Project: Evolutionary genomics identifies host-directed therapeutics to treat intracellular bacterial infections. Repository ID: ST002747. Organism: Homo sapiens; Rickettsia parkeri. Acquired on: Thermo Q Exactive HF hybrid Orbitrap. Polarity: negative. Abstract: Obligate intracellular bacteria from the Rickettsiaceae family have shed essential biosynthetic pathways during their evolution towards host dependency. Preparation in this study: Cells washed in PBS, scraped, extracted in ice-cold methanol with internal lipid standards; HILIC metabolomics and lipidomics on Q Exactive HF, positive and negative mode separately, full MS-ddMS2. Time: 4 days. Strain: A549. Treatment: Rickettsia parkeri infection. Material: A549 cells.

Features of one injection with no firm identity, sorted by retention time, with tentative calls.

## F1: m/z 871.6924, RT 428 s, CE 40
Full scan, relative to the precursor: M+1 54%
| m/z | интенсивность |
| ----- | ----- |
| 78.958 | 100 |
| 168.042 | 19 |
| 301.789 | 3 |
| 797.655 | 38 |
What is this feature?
Likely formula C47H93N2O6P ([M+CH3COO]-, ion C49H96N2O8P-).

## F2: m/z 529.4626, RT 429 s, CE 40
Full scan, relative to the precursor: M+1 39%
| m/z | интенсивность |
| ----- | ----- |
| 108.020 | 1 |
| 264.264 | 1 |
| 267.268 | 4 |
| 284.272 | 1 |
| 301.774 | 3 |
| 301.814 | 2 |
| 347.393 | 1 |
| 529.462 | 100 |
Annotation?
[M-H]- of C35H62O3; a weak lead is Irganox 1076, CCCCCCCCCCCCCCCCCCOC(=O)CCc1cc(C(C)(C)C)c(O)c(C(C)(C)C)c1 or something close to it.

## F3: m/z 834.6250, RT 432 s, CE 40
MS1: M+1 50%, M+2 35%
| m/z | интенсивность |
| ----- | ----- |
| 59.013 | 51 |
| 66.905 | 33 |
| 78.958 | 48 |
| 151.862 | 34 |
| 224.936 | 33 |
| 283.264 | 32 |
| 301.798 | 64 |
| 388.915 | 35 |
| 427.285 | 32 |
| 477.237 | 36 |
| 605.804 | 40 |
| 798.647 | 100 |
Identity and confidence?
Tentative composition C45H89NO10P-. Much of the strong signal is not assigned to this ion.

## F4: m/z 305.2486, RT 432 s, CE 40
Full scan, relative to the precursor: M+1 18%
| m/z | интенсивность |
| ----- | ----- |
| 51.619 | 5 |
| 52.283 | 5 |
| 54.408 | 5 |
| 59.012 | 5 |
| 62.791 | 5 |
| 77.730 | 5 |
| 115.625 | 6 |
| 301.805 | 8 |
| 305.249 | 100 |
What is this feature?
Tentative composition C20H33O2-. May be an in-source fragment.

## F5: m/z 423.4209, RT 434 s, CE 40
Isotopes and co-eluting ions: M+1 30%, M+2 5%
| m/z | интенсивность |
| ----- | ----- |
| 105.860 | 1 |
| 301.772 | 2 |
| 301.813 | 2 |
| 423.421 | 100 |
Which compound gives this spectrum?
Tentative composition C28H55O2-.

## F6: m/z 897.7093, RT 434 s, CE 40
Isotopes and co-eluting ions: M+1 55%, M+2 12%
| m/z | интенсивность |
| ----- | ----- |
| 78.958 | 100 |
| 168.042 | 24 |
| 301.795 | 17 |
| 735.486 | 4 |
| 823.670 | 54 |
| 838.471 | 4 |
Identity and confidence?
Tentative composition C51H98N2O8P-.

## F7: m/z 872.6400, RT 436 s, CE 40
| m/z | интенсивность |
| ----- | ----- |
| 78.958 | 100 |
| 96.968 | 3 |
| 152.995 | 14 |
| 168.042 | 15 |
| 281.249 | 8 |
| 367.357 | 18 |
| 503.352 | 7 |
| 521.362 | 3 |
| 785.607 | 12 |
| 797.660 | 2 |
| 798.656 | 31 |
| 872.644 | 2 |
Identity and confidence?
The ion is C48H91NO10P-. The spectrum may be mixed.

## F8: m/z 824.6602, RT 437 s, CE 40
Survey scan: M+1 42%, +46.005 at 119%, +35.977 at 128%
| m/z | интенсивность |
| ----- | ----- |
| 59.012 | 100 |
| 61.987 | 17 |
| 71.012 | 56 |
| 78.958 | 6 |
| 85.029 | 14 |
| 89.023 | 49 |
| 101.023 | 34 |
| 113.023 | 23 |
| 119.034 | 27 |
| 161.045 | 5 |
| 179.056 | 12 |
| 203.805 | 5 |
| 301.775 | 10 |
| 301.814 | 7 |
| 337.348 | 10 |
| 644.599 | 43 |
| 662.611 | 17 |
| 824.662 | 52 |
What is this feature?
The ion is C48H90NO9-.

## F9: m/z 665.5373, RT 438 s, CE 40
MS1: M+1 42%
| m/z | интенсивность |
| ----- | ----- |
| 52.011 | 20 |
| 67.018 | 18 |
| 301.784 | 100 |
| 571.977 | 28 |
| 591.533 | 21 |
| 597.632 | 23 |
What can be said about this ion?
Tentative composition C40H73O7-. Much of the strong signal is not assigned to this ion.

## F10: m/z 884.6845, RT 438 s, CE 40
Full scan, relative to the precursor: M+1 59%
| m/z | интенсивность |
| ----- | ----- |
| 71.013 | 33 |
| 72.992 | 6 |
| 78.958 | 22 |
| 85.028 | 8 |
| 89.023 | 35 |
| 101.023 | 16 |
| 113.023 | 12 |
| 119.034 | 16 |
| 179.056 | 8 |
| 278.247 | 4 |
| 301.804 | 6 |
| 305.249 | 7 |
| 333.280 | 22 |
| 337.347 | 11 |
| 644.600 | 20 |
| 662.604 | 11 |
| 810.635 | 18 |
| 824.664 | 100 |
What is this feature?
Likely formula C48H91NO9 ([M+CH3COO]-, ion C50H94NO11-).

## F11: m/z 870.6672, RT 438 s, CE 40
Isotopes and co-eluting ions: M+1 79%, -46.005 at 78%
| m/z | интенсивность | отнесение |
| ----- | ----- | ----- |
| 61.987 | 11 |  |
| 71.012 | 76 |  |
| 78.958 | 37 |  |
| 85.028 | 11 | C4H5O2- |
| 89.023 | 74 |  |
| 101.023 | 44 |  |
| 113.023 | 18 | C5H5O3- |
| 119.034 | 20 | C4H7O4- |
| 152.995 | 12 |  |
| 179.055 | 12 | C6H11O6- |
| 301.779 | 32 |  |
| 333.279 | 31 | C22H37O2- |
| 337.347 | 18 | C23H45O- |
| 365.341 | 21 | C24H45O2- |
| 644.598 | 35 | C42H78NO3- |
| 783.583 | 11 |  |
| 810.646 | 34 | C47H88NO9- |
| 824.660 | 100 | C48H90NO9- |
What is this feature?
Tentative composition C49H92NO11-.

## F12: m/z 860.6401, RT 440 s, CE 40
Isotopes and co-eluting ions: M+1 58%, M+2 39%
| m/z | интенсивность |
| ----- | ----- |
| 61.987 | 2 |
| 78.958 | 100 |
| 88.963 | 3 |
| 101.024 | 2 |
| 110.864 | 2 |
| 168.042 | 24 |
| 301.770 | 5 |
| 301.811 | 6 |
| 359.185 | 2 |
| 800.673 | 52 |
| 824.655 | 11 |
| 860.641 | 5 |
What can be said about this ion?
The ion is C47H91NO10P-. A better scan would help confirm this.

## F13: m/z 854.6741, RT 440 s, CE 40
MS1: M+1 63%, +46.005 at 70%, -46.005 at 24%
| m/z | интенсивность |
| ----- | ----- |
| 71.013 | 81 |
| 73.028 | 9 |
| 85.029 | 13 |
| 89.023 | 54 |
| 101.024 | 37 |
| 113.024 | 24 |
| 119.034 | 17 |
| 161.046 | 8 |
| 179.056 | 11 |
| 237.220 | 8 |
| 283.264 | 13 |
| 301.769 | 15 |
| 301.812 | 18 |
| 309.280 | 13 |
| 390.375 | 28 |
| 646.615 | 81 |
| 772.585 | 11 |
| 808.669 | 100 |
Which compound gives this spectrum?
The ion is C49H92NO10-.

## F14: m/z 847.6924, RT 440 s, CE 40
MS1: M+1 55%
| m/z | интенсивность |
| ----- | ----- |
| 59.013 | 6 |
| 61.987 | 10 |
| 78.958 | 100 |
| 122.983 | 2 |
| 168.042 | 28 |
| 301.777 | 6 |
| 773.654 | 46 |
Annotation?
The ion is C47H96N2O8P-.

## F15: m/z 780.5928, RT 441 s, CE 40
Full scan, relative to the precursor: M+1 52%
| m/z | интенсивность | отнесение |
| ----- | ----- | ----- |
| 59.013 | 2 |  |
| 61.987 | 6 |  |
| 78.958 | 20 |  |
| 140.011 | 6 |  |
| 196.037 | 3 |  |
| 267.269 | 3 |  |
| 305.248 | 5 | C20H33O2- |
| 333.280 | 100 | C22H37O2- |
| 335.295 | 4 |  |
| 446.303 | 3 |  |
| 464.315 | 8 | C23H47NO6P- |
| 780.590 | 24 | precursor |
What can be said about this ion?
Tentatively the lipid PE O-40:4 (C45H84NO7P, [M-H]-).

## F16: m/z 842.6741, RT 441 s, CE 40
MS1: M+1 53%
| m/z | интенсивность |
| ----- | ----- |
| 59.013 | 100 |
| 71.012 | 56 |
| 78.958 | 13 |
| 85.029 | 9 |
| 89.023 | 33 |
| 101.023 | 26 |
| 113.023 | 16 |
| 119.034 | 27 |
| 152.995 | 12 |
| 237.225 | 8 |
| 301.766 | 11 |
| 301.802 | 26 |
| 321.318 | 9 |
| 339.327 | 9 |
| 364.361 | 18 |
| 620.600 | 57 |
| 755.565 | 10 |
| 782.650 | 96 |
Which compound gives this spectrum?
The ion is C48H92NO10-.

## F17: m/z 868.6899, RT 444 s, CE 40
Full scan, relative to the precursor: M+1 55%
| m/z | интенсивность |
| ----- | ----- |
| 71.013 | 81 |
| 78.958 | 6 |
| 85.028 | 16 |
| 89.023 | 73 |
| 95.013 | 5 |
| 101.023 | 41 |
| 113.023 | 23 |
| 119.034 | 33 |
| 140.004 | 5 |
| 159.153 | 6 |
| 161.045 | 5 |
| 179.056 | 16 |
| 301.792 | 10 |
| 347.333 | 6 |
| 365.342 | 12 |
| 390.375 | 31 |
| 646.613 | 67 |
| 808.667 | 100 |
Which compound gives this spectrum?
Likely formula C48H91NO8 ([M+CH3COO]-, ion C50H94NO10-).

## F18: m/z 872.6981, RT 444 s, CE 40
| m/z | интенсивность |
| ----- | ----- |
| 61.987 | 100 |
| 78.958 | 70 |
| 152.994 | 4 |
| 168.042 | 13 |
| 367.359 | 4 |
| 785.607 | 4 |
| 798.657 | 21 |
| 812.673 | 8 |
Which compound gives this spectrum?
Tentative composition C49H96N2O8P-. What was isolated is the M+1 isotope of that ion. The spectrum may be mixed.

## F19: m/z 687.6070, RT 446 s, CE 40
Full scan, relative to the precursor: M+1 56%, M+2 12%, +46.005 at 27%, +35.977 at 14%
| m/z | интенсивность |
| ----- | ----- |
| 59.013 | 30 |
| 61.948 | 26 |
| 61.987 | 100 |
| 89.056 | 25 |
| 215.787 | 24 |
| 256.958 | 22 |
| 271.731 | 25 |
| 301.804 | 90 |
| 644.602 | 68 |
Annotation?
Likely inorganic or metal-containing ion.

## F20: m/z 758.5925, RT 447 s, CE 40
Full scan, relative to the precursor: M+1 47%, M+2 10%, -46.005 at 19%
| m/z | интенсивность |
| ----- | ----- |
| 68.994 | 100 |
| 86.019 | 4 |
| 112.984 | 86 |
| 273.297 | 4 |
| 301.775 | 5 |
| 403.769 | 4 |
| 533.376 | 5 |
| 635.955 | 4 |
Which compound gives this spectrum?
The ion is C44H79F3NO5-. This ion alone may not settle the call.

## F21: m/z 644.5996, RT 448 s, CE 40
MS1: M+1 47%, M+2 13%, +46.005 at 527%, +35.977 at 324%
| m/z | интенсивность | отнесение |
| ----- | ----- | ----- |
| 85.992 | 4 |  |
| 146.885 | 5 |  |
| 235.207 | 14 | C16H27O- |
| 254.264 | 5 |  |
| 301.773 | 24 |  |
| 301.817 | 14 |  |
| 309.208 | 5 |  |
| 347.332 | 6 | C24H43O- |
| 364.357 | 10 |  |
| 365.341 | 9 | C24H45O2- |
| 388.359 | 12 | C26H46NO- |
| 390.373 | 64 | C26H48NO- |
| 400.968 | 5 |  |
| 406.368 | 6 | C26H48NO2- |
| 438.974 | 5 |  |
| 614.588 | 9 | C41H76NO2- |
| 644.599 | 100 | precursor |
Best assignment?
Tentatively the lipid Cer 42:3;O2 (C42H79NO3, [M-H]-).

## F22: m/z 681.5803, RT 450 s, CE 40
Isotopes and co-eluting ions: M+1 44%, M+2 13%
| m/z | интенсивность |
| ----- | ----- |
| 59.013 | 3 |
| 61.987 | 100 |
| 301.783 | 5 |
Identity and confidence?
Likely inorganic or metal-containing ion. A better scan would help confirm this.

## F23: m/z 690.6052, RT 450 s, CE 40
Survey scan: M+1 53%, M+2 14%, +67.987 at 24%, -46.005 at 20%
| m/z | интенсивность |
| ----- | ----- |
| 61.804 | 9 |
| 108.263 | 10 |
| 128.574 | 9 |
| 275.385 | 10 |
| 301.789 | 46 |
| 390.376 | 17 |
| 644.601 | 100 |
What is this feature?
The ion is C43H80NO5-.

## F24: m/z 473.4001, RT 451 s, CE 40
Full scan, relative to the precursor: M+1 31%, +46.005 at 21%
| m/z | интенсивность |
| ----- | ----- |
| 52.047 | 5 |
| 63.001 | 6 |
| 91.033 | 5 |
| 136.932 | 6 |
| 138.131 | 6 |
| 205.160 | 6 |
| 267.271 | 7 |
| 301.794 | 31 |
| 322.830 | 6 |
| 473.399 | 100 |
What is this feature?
Tentative composition C31H53O3-. A better scan would help confirm this.

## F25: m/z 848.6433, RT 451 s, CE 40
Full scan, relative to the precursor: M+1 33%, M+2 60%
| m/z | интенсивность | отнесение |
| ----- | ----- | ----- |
| 78.958 | 59 |  |
| 300.692 | 24 |  |
| 301.805 | 40 |  |
| 303.234 | 70 |  |
| 365.342 | 40 | C24H45O2- |
| 511.760 | 24 |  |
| 562.401 | 25 |  |
| 788.646 | 28 |  |
| 812.664 | 100 | C47H90NO9- |
Annotation?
Tentatively the lipid HexCer 41:1;O3 (C47H91NO9, [M+Cl]-). This ion alone may not settle the call.
